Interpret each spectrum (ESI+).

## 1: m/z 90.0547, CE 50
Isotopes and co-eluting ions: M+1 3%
{44.0494, 1000} (C2H6N+ loss of CH2O2),{72.0809, 368},{90.0551, 135} (C3H8NO2+ precursor)
Annotation: [M+H]+ of C3H7NO2; best candidate, uncertain: Alanine, CC(N)C(=O)O. Likely class: Carboxylic acids and derivatives. (p = 0.51). tR 11.7 min.
Ranked candidates for C3H7NO2 [M+H]+: Alanine, CC(N)C(=O)O: 0.51; Sarcosine, CNCC(=O)O: 0.13; something else: 0.36

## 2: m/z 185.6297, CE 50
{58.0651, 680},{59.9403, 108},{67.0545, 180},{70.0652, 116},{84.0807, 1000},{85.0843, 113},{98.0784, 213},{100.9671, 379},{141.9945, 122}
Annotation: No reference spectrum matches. No formula scored well. The spectrum may be mixed. tR 11.7 min.

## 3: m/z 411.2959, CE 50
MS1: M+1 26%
{56.7651, 180},{58.0651, 468} (C3H8N+),{70.2108, 173},{93.7431, 195},{94.8519, 200},{148.7378, 162},{348.5683, 185},{352.2228, 1000} (C18H30N3O4+ loss of C3H9N)
Annotation: Composition C21H39N4O4+; not identified further. (p = 0.99). tR 11.7 min.

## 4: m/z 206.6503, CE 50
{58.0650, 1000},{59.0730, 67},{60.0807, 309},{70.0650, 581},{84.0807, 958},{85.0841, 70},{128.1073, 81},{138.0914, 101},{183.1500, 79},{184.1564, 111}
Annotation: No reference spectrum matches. No formula scored well. The spectrum may be mixed. tR 11.7 min.

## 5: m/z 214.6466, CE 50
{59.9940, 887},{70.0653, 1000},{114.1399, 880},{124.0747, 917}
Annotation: Likely multiply charged ion. This ion alone may not settle the call. (p = 0.90). tR 11.7 min.

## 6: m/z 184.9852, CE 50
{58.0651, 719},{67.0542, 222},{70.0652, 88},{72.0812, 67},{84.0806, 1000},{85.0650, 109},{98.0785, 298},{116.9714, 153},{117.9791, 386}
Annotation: Likely inorganic or metal-containing ion. This scan alone may not settle the call. (p = 0.78) The spectrum may be mixed. tR 11.7 min.

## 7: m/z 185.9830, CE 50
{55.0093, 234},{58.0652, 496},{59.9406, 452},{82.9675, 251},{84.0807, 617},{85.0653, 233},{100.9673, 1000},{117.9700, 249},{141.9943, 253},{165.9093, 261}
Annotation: Likely inorganic or metal-containing ion. This scan alone may not settle the call. (p = 0.78) The spectrum may be mixed. tR 11.7 min.

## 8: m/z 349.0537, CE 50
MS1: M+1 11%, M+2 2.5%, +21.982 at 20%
{60.1351, 35},{63.1609, 43},{66.8211, 39},{93.1456, 37},{97.0286, 70} (C5H5O2+),{101.2226, 33},{103.5707, 33},{110.7765, 38},{137.0458, 1000} (C5H5N4O+ (*n1cnc2c(=O)nc[nH]c21)),{176.4117, 35}
Annotation: Likely Inosine-5'-monophosphate, O=c1nc[nH]c2c1ncn2C1OC(COP(=O)(O)O)C(O)C1O (C10H13N4O8P, [M+H]+). Likely class: Purine nucleotides. (p = 0.88). tR 11.7 min.
Ranked candidates for C10H13N4O8P [M+H]+: Inosine-5'-monophosphate, O=c1nc[nH]c2c1ncn2C1OC(COP(=O)(O)O)C(O)C1O: 0.88; something else: 0.12

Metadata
Species: Homo sapiens (uninfected)
Acquired on: Thermo Orbitrap Exploris 240
This injection: health: uninfected; material: red blood cells; treatment: vehicle (DMSO); time: 12 h; chromatography: HILIC; Atlantis Premier BEH Z-HILIC (100 x 2.1mm, 1.7um)
Dataset: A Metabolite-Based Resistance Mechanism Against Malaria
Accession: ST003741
